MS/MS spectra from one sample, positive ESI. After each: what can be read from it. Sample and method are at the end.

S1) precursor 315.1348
[59.0612, 100] C2H7N2+
[60.0563, 9]
[69.0343, 7] C4H5O+
[72.0817, 8] C4H10N+
[74.0607, 6] C3H8NO+
[85.0291, 48] C4H5O2+
[88.1128, 10]
[102.0917, 9] C5H12NO+
[107.0861, 7] C8H11+
[129.0549, 8] C6H9O3+
[133.0649, 10] C9H9O+
[135.0807, 13] C9H11O+
[165.0758, 6]
[179.0258, 7]
[210.0919, 10] C14H12NO+
[212.0940, 8] C10H14NO4+
[213.1021, 7] C13H13N2O+
[227.1179, 63] C14H15N2O+ (C3H4O3 lost)
[240.0888, 8]
[241.0972, 24] C14H13N2O2+ (C3H6O2 lost)
[255.1129, 70] C15H15N2O2+ (C2H4O2 lost)
[256.1183, 7]
[269.1286, 22] C16H17N2O2+ (CH2O2 lost)
[272.1155, 6]
[283.1082, 27] C16H15N2O3+ (CH4O lost)
[287.1393, 30] C16H19N2O3+ (CO lost)
[297.1235, 23] C17H17N2O3+ (H2O lost)
[315.1349, 28] C17H19N2O4+ (precursor)
Interpretation: Likely formula C17H18N2O4 ([M+H]+, ion C17H19N2O4+). (p = 0.79). It comes off at 109 s.

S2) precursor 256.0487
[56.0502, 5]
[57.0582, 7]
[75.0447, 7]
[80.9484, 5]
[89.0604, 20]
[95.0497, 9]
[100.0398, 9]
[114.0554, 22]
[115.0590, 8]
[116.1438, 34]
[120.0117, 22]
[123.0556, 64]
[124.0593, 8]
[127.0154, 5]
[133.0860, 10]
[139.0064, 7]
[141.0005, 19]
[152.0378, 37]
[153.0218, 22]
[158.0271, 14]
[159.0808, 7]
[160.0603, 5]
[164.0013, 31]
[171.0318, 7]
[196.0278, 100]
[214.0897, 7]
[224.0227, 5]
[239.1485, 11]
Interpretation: Neutral losses: C2H4O2 to 196.0278. Small ions: 114.0554 C5H8NO2+, 100.0398 C4H6NO2+, 89.0604 C4H9O2+, 75.0447 C3H7O2+. Possible markers: 89.0604 (polyethylene glycol unit). No formula scored well. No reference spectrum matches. It comes off at 105 s.

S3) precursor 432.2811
[59.0612, 59]
[60.0563, 5]
[87.0446, 6] C4H7O2+
[88.1126, 8]
[89.0603, 100] C4H9O2+ from *CCOCCO
[91.9305, 4]
[133.0861, 50] C6H13O3+ from *CCOCCOCCO
[177.1124, 15] C8H17O4+ from *CCOCCOCCOCCO
[415.2540, 56] C18H39O10+ (NH3 lost)
[416.2576, 9]
[432.2788, 7] C18H42NO10+ (precursor)
Interpretation: Likely Nonaethylene glycol, OCCOCCOCCOCCOCCOCCOCCOCCOCCO (C18H38O10, [M+NH4]+). Likely class: Organooxygen compounds. A better scan would help confirm this. (p = 0.75). It comes off at 108 s.
Chance of each structure for C18H38O10 [M+NH4]+: Nonaethylene glycol, OCCOCCOCCOCCOCCOCCOCCOCCOCCO, p=0.75 | other, p=0.25

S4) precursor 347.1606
[59.0612, 93] C2H7N2+
[81.0705, 5] C6H9+
[88.1127, 10] C5H14N+
[113.0601, 14] C6H9O2+
[171.0843, 6]
[210.0921, 7] C14H12NO+
[212.0906, 4]
[213.1023, 7] C13H13N2O+
[226.0728, 13] C10H12NO5+
[227.1177, 21] C14H15N2O+
[229.0971, 12] C13H13N2O2+
[240.0895, 19] C14H12N2O2+•
[241.0971, 60] C14H13N2O2+
[242.1018, 8]
[255.1129, 100] C15H15N2O2+ (C3H8O3 lost)
[256.1166, 16]
[269.1283, 6] C16H17N2O2+ (C2H6O3 lost)
[271.0864, 5]
[283.1080, 82] C16H15N2O3+ (C2H8O2 lost)
[284.1117, 14]
[297.1235, 35] C17H17N2O3+ (CH6O2 lost)
[298.1268, 6]
[305.1573, 10]
[315.0796, 10]
[315.1340, 68] C17H19N2O4+ (CH4O lost)
[316.1374, 12]
[329.1495, 9] C18H21N2O4+ (H2O lost)
[347.1592, 16] C18H23N2O5+ (precursor)
Interpretation: Likely formula C18H22N2O5 ([M+H]+, ion C18H23N2O5+). A better scan would help confirm this. (p = 0.88). It comes off at 112 s.

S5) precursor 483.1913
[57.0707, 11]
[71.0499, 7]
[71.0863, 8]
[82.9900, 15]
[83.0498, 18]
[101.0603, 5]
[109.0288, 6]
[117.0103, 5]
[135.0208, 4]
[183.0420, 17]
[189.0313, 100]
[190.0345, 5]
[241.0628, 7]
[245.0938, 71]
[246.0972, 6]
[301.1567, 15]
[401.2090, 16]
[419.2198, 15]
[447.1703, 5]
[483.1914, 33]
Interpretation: Likely metal adduct ion. (p = 0.58). It comes off at 106 s.

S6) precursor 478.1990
[59.0612, 100] C2H7N2+
[88.1127, 15] C5H14N+
[102.1283, 13] C6H16N+
[152.0708, 4] C8H10NO2+
[269.1286, 4] C16H17N2O2+
[271.1079, 4] C15H15N2O3+
[297.1234, 21] C17H17N2O3+
[390.1817, 4] C23H24N3O3+ (C3H4O3 lost)
[450.2028, 13] C25H28N3O5+ (CO lost)
[460.1878, 15] C26H26N3O5+ (H2O lost)
[478.1985, 46] C26H28N3O6+ (precursor)
Interpretation: Ion formula probably C26H28N3O6+. A better scan would help confirm this. (p = 0.58). It comes off at 111 s.

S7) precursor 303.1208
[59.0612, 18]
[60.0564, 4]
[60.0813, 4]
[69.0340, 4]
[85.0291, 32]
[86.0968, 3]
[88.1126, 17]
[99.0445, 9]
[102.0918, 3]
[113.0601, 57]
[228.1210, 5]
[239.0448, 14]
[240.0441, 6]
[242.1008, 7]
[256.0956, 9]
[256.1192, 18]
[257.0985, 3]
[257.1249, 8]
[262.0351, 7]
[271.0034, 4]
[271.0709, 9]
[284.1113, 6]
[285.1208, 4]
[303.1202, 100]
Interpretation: Ion formula probably C15H20NaO5+. Another ion of the same compound would help confirm this. It comes off at 109 s.

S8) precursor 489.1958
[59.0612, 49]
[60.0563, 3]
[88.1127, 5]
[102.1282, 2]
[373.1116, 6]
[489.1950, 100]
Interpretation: Composition C20H34NaO12+; not identified further. Another ion of the same compound would help confirm this. It comes off at 110 s.

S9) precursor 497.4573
[57.0707, 77] C4H9+
[59.0612, 90]
[60.0563, 10]
[71.0863, 100] C5H11+
[81.0341, 5] C5H5O+
[83.0498, 13] C5H7O+
[85.1018, 78] C6H13+
[88.1127, 40]
[89.0602, 12]
[91.9312, 5]
[99.1173, 5] C7H15+
[101.0603, 40] C5H9O2+
[102.1283, 9]
[109.0288, 18] C6H5O2+
[111.0445, 37] C6H7O2+
[113.0964, 5] C7H13O+
[127.0391, 9] C6H7O3+
[129.0549, 46] C6H9O3+
[147.0654, 41] C6H11O4+
[181.0271, 4]
[189.0318, 11]
[229.0710, 8]
[297.2431, 14] C18H33O3+
[299.1433, 9]
[311.2597, 7] C19H35O3+
[312.1480, 8]
[425.1115, 5]
[481.1761, 12]
Interpretation: Composition C31H61O4+; not identified further. A better scan would help confirm this. (p = 0.93). It comes off at 108 s.

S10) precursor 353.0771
[59.0500, 20] C3H7O+
[59.0613, 7]
[87.0447, 11] C4H7O2+
[103.0759, 100] C5H11O2+
[127.0158, 15] C2H8O4P+
[175.1331, 7] C9H19O3+
[227.0679, 6] C7H16O6P+
Interpretation: Ion formula probably C9H23O10P2+. A better scan would help confirm this. (p = 0.56). It comes off at 111 s.
Chance of each structure for C9H22O10P2 [M+H]+: COP(=O)(OC)OCC(CO)(CO)COP(=O)(OC)OC (in silico), p=0.11 | other, p=0.89

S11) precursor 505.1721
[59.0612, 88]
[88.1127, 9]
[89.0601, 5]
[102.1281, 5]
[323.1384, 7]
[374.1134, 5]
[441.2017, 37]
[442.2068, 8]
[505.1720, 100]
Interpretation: Small ions: 102.1281 C6H16N+, 89.0601 C4H9O2+, 88.1127 C5H14N+, 59.0612 C2H7N2+. No formula scored well. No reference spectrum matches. It comes off at 111 s.

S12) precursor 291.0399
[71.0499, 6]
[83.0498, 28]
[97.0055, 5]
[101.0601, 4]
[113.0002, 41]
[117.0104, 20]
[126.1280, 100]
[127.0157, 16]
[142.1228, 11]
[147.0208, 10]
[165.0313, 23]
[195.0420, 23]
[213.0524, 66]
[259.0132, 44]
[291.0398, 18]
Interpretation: Neutral losses: CH4O to 259.0132. Small ions: 71.0499 C4H7O+. No formula scored well. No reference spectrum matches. It comes off at 109 s.

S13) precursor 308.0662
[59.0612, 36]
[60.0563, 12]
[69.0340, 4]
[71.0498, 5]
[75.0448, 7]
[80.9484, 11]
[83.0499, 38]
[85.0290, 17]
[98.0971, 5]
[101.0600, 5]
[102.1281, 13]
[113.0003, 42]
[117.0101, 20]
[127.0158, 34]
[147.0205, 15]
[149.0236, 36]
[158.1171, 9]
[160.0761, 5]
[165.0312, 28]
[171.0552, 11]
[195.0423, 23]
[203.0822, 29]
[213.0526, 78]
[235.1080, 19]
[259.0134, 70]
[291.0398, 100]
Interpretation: Neutral losses: NH3 to 291.0398. Small ions: 102.1281 C6H16N+, 85.0290 C4H5O2+, 75.0448 C3H7O2+, 59.0612 C2H7N2+. Tentative formulas, best first: C9H15N3O7P+ (87% of fragment height). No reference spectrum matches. It comes off at 105 s.

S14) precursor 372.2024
[57.0706, 14] C4H9+
[58.0657, 14]
[59.0612, 78]
[71.0862, 14] C5H11+
[73.0289, 15] C3H5O2+
[73.0654, 14] C4H9O+
[74.0972, 53]
[85.0291, 42] C4H5O2+
[88.1127, 47]
[89.0603, 51] C4H9O2+
[95.0133, 17] C5H3O2+
[95.0497, 31] C6H7O+
[97.0287, 12] C5H5O2+
[99.0446, 8] C5H7O2+
[101.0603, 27] C5H9O2+
[102.1282, 58]
[103.0396, 12] C4H7O3+
[111.0446, 30] C6H7O2+
[116.1437, 17]
[129.0547, 32] C6H9O3+
[133.0861, 34] C6H13O3+
[137.0964, 67] C9H13O+
[141.0185, 100] C6H5O4+
[147.0653, 23] C6H11O4+
[179.1430, 84] C12H19O+
[191.1430, 17] C13H19O+
[194.0659, 62] C6H12NO6+
[319.1561, 20] C18H23O5+ (2 H2O + NH3 lost)
Interpretation: Ion formula probably C18H30NO7+. (p = 0.68). It comes off at 106 s.

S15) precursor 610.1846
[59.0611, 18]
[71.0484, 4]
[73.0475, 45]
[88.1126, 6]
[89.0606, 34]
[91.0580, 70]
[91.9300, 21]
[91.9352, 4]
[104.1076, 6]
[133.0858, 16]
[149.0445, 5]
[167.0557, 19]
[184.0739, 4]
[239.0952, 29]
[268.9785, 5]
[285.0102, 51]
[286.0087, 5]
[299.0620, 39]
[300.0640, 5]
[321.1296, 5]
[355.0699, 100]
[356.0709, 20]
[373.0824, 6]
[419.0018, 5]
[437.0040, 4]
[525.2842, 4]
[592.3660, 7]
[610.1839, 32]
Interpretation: Likely siloxane background ion. (p = 0.95). It comes off at 106 s.

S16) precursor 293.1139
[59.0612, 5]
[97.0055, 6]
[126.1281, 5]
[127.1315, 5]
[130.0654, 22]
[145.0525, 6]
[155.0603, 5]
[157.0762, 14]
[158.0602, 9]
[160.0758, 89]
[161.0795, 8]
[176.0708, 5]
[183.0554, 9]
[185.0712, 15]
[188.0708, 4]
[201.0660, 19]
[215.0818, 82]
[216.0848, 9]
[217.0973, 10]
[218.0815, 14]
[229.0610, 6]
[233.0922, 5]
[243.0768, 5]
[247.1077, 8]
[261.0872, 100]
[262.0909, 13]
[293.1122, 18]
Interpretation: Reads as calcium adduct ion (CaC11H22N2O3Na+). (p = 0.67). It comes off at 112 s.

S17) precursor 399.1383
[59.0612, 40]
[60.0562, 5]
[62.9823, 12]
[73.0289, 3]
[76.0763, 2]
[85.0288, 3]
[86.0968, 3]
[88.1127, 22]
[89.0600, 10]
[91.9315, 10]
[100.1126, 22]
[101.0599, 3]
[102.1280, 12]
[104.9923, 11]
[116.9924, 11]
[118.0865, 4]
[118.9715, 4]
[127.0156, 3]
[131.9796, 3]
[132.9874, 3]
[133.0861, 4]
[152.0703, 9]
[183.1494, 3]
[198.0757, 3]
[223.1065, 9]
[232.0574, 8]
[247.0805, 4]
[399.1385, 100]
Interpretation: Neutral losses: C6H8O6 to 223.1065. Small ions: 118.0865 C5H12NO2+, 102.1280 C6H16N+, 100.1126 C6H14N+, 89.0600 C4H9O2+, 88.1127 C5H14N+, 86.0968 C5H12N+, 85.0288 C4H5O2+, 76.0763 C3H10NO+, 73.0289 C3H5O2+, 59.0612 C2H7N2+. Possible markers: 89.0600 (polyethylene glycol unit). Tentative formulas, best first: C17H23N2O9+ (86% of fragment height). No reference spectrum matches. It comes off at 106 s.

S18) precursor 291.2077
[69.0343, 5] C4H5O+
[83.0498, 13] C5H7O+
[101.0603, 4] C5H9O2+
[113.0003, 20]
[117.0104, 10]
[126.1280, 100] C8H16N+
[127.0157, 8]
[127.1314, 4]
[142.1229, 15] C8H16NO+
[147.0205, 4]
[165.0313, 11]
[170.1176, 5] C9H16NO2+
[188.0712, 5]
[195.0421, 8]
[213.0523, 28]
[216.0656, 5]
[259.0135, 19]
[291.2070, 39] C17H27N2O2+ (precursor)
Interpretation: Likely formula C17H26N2O2 ([M+H]+, ion C17H27N2O2+). (p = 0.81). It comes off at 110 s.

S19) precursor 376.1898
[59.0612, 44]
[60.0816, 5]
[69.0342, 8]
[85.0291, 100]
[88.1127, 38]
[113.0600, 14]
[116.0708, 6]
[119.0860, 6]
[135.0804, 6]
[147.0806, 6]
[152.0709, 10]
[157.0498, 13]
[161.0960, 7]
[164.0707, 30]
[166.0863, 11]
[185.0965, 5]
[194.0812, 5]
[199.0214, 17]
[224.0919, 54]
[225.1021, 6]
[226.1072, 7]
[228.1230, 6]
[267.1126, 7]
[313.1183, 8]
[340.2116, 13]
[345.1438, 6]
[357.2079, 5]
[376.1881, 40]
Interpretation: Small ions: 119.0860 C9H11+, 116.0708 C5H10NO2+, 88.1127 C5H14N+, 85.0291 C4H5O2+, 60.0816 C3H10N+, 59.0612 C2H7N2+. Possible markers: 85.0291 (the acylcarnitine marker). Tentative formulas, best first: C16H30N3O5S+ (89% of fragment height). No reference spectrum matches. It comes off at 110 s.

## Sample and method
Organism or sample type: Homo sapiens
Acquired on: Q-Exactive
Preparation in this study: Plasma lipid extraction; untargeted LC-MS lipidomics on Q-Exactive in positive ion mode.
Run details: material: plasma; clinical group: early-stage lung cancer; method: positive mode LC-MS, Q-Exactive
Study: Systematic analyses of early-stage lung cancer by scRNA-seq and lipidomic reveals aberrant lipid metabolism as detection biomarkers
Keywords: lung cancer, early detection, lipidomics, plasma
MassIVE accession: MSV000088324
